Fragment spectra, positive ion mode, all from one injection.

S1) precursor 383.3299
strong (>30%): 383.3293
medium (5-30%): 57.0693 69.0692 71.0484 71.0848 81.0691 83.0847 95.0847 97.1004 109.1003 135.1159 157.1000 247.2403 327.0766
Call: Tentatively 3,5-cholestadien-7-one, CC(C)CCCC(C)C1CCC2C3C(=O)C=C4C=CCCC4(C)C3CCC12C or a related isomer (C27H42O, [M+H]+). RT = 16.9 min.
Chance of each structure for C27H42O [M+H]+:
  3,5-cholestadien-7-one, CC(C)CCCC(C)C1CCC2C3C(=O)C=C4C=CCCC4(C)C3CCC12C 0.41
  CC(C)CCCC(C)C1CCC2C3=CC=C4CC(=O)CCC4(C)C3CCC21C 0.20
  CC(C)CCCC(C)C1CCC2C3=CC(=O)C4CC=CCC4(C)C3CCC21C 0.06
  other 0.33
Peak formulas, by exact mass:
  57.0693: C4H9+
  69.0692: C5H9+
  71.0484: C4H7O+
  71.0848: C5H11+
  81.0691: C6H9+
  83.0847: C6H11+
  95.0847: C7H11+
  97.1004: C7H13+
  109.1003: C8H13+
  135.1159: C10H15+
  157.1000: C12H13+
  247.2403: C18H31+ (C9H12O lost)
  383.3293: C27H43O+ precursor

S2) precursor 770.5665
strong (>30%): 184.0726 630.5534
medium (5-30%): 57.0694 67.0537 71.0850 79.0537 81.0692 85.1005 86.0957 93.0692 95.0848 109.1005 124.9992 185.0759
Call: Tentative composition C43H81NO8P+. This scan alone may not settle the call. RT = 16.9 min.
Peak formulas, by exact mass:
  57.0694: C4H9+
  67.0537: C5H7+
  71.0850: C5H11+
  79.0537: C6H7+
  81.0692: C6H9+
  85.1005: C6H13+
  86.0957: C5H12N+
  93.0692: C7H9+
  95.0848: C7H11+
  109.1005: C8H13+
  124.9992: C2H6O4P+
  184.0726: C5H15NO4P+
  630.5534: C37H77NO4P+ (C6H4O4 lost)

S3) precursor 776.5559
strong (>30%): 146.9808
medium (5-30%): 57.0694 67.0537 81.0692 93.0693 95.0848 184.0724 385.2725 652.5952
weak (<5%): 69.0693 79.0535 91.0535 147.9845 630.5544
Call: Tentative composition C45H79NO7P+. RT = 16.9 min

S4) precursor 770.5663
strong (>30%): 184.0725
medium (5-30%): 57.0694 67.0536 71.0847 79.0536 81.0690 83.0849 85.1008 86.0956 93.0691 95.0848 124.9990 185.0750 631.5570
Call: Tentative composition C43H81NO8P+. Class: Glycerophospholipids. This scan alone may not settle the call. RT = 16.9 min.
Peak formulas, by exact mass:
  57.0694: C4H9+
  67.0536: C5H7+
  71.0847: C5H11+
  79.0536: C6H7+
  81.0690: C6H9+
  83.0849: C6H11+
  85.1008: C6H13+
  86.0956: C5H12N+
  93.0691: C7H9+
  95.0848: C7H11+
  124.9990: C2H6O4P+
  184.0725: C5H15NO4P+

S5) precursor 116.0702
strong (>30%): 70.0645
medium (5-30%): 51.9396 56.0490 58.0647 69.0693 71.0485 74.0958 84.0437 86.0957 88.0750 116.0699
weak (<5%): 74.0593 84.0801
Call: [M+H]+ of C5H9NO2; best candidate, uncertain: Proline, O=C(O)C1CCCN1. RT = 16.9 min.
Chance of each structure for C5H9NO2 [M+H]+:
  Proline, O=C(O)C1CCCN1 0.68
  other 0.32
Peak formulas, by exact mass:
  56.0490: C3H6N+ (C2H4O2 lost)
  58.0647: C3H8N+ (C2H2O2 lost)
  70.0645: C4H8N+ (CH2O2 lost)
  71.0485: C4H7O+ (CH3NO lost)
  84.0437: C4H6NO+ (CH4O lost)
  88.0750: C4H10NO+ (CO lost)
  116.0699: C5H10NO2+ precursor

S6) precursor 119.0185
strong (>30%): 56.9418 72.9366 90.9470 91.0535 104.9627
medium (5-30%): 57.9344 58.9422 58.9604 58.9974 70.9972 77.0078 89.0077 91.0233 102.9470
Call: Reads as inorganic or metal-containing ion. This scan alone may not settle the call. RT = 16.9 min

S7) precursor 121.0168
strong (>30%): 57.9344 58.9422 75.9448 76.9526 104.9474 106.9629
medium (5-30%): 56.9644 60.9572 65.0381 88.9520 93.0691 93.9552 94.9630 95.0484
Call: Reads as inorganic or metal-containing ion. RT = 16.9 min

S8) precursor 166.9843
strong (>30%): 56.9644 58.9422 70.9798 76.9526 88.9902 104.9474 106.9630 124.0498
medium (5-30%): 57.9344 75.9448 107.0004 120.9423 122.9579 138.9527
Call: Reads as inorganic or metal-containing ion. RT = 16.9 min

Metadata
Instrument: Orbitrap Fusion Lumos
This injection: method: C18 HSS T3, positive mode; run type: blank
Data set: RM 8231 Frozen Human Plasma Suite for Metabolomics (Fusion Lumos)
